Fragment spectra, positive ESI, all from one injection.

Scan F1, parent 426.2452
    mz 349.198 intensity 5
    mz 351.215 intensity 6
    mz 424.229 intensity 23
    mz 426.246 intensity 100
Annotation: Ion formula probably C20H37NNaO7+. This ion alone may not settle the call. tR 326 s.

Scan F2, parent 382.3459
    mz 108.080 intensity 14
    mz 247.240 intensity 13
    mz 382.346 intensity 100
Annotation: Ion formula probably C27H44N+. This scan alone may not settle the call. tR 545 s.
Assigned peaks: 108.080 C7H10N+ | 247.240 C18H31+ | 382.346 C27H44N+ precursor

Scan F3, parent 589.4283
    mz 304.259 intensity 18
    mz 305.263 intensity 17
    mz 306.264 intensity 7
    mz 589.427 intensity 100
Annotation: Ion formula C30H62NaO9+; adduct and structure open. This ion alone may not settle the call. tR 593 s.

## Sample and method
Organism listed for the study: Homo sapiens
Instrument: maXis
Study: Mattress Dust
